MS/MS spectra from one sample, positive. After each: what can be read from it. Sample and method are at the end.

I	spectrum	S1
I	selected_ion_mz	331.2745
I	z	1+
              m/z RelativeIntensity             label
         331.2745               999 C21H35N2O+ (precursor)
         295.2271               803
         277.2165               594
          95.0856               585          C7H11+
         113.0961               493         C7H13O+
         121.1012               443          C9H13+
          85.1013               426          C6H13+
         271.2426               395 C20H31+ (loss of CH4N2O)
          81.0700               361           C6H9+
         163.1482               330         C12H19+
Assignment: Tentative composition C21H35N2O+. Another ion of the same compound would help confirm this. Elutes at 9.3 min.

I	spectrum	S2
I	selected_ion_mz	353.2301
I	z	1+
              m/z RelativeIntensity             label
         353.2298               999 C18H34NaO5+ (precursor)
         103.0754               138        C5H11O2+
          95.0856                39          C7H11+
         119.0856                36          C9H11+
         133.1011                35         C10H13+
         109.1013                34          C8H13+
         107.0856                33          C8H11+
          81.0700                32           C6H9+
         121.1011                30          C9H13+
         251.0465                26
Assignment: Tentative composition C18H34NaO5+. A better scan would help confirm this. Elutes at 9.3 min.

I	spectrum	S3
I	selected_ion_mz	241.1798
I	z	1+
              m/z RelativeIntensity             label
         223.1694               999 C14H23O2+ (loss of H2O)
         187.1482               636 C14H19+ (loss of 3 H2O)
         147.1169               606 C11H15+ (loss of C3H10O3)
         121.1012               333          C9H13+
          95.0856               296          C7H11+
         131.0856               258         C10H11+
         145.1013               257 C11H13+ (loss of C3H12O3)
          97.0649               233          C6H9O+
          81.0701               225           C6H9+
         107.0855               196          C8H11+
Assignment: Tentatively the lipid FA 14:2;O (C14H24O3, [M+H]+). Elutes at 9.2 min.

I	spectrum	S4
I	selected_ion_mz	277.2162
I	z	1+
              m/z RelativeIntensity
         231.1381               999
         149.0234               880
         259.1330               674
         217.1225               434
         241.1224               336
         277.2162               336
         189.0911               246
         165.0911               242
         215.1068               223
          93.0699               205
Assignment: Ion formula C18H29O2+; adduct and structure open. Much of the strong signal is not assigned to this ion. Elutes at 9.2 min.

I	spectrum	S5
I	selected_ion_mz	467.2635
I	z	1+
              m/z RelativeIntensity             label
          91.0543               999           C7H7+
         105.0699               660           C8H9+
          85.0285               655         C4H5O2+
         133.1013               608         C10H13+
          93.0699               540           C7H9+
          97.0285               540         C5H5O2+
         305.2116               479       C19H29O3+
          79.0545               459           C6H7+
          81.0701               404           C6H9+
          91.0390               401         C3H7O3+
Assignment: Likely the lipid MGMG 16:4 (C25H40O9, [M+H-H2O]+). Elutes at 9.3 min.

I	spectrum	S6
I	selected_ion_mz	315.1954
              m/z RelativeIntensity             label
         315.1967               999 C20H27O3+ (precursor)
         297.1861               579
         241.0978               560
         135.0804               310         C9H11O+
          81.0701               237           C6H9+
          95.0856               237          C7H11+
         119.0855               230          C9H11+
         107.0856               217          C8H11+
         105.0699               205           C8H9+
         133.1011               195         C10H13+
Assignment: Ion formula C20H27O3+; adduct and structure open. Elutes at 9.2 min.

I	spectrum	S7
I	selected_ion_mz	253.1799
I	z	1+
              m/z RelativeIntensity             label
         235.1330               999
         207.1381               958 C13H19O2+ (loss of C2H6O)
         235.1687               322 C15H23O2+ (loss of H2O)
         165.0911               280 C10H13O2+ (loss of C5H12O)
         217.1590               262 C15H21O+ (loss of 2 H2O)
          95.0856               252          C7H11+
         121.1012               241          C9H13+
         109.1013               239          C8H13+
         253.1805               238 C15H25O3+ (precursor)
         139.1118               215         C9H15O+
Assignment: C15H25O3+; most likely C15H24O3 as [M+H]+. No structure assigned. Elutes at 9.3 min.
Possible structures for C15H24O3 [M+H]+ (probability): 7-methylidene-10-oxo-4-propan-2-ylundec-5-enoic acid, C=C(C=CC(CCC(=O)O)C(C)C)CCC(C)=O: 0.06 | tricinonoic acid, C=C(C=CC(CCC(C)=O)C(C)C)CCC(=O)O: 0.05 | other: 0.89

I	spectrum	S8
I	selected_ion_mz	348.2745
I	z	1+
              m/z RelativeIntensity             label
         295.2267               999 C18H31O3+ (loss of 2 H2O + NH3)
         277.2163               458 C18H29O2+ (loss of H9NO3)
         113.0960               289         C7H13O+
          85.1012               223          C6H13+
         185.1173               223       C10H17O3+
          95.0855               214          C7H11+
         121.1011               187          C9H13+
         165.1274               171        C11H17O+
         139.1117               170         C9H15O+
         147.1168               136         C11H15+
Assignment: Tentatively the lipid FA 18:1;O3 (C18H34O5, [M+NH4]+). Elutes at 9.2 min.

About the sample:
Source given for the study: environmental samples
Mass spectrometer: Q Exactive
Study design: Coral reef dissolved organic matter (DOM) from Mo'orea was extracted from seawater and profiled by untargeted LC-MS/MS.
Material: seawater DOM (PPL extract)
Setting: coral reef, Mo'orea
Method: Q Exactive LC-MS/MS, PPL extract
Dataset: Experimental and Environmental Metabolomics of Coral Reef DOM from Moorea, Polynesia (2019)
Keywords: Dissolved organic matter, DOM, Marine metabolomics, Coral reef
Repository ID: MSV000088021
